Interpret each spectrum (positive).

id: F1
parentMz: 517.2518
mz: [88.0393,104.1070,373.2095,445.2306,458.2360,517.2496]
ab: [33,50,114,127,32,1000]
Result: Low-mass fragments fit 104.1070 C5H14NO+, 88.0393 C3H6NO2+. Often a marker: 104.1070 (choline); isomers are possible. No confident formula. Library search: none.

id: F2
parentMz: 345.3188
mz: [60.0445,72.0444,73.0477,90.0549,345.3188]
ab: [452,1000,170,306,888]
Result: Composition C20H42NO3+; not identified further. What was isolated is the M+1 isotope of that ion. Confidence 0.94.

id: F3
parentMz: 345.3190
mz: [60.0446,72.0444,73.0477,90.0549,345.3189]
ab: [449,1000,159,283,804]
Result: Composition C20H42NO3+; not identified further. What was isolated is the M+1 isotope of that ion. Confidence 0.94.

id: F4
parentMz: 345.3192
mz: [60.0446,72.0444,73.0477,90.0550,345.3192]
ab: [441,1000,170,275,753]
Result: Composition C20H42NO3+; not identified further. What was isolated is the M+1 isotope of that ion. Confidence 0.96.

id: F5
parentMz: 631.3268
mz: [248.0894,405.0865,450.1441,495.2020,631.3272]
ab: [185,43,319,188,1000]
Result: No confident formula. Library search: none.

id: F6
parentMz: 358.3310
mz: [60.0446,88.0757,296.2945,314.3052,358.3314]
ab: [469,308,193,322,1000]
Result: Best ion formula, uncertain: C21H44NO3+. Confidence 0.67.
Peaks: 358.3314: C21H44NO3+ (precursor); 314.3052: C19H40NO2+ loss of C2H4O; 296.2945: C19H38NO+ loss of C2H6O2; 88.0757: C4H10NO+; 60.0446: C2H6NO+

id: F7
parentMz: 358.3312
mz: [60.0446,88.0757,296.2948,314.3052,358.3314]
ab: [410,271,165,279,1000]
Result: Best ion formula, uncertain: C21H44NO3+. Confidence 0.67.
Peaks: 358.3314: C21H44NO3+ (precursor); 314.3052: C19H40NO2+ loss of C2H4O; 296.2948: C19H38NO+ loss of C2H6O2; 88.0757: C4H10NO+; 60.0446: C2H6NO+

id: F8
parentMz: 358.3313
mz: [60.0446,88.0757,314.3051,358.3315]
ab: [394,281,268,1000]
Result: Best ion formula, uncertain: C21H44NO3+. Confidence 0.67.
Peaks: 358.3315: C21H44NO3+ (precursor); 314.3051: C19H40NO2+ loss of C2H4O; 88.0757: C4H10NO+; 60.0446: C2H6NO+
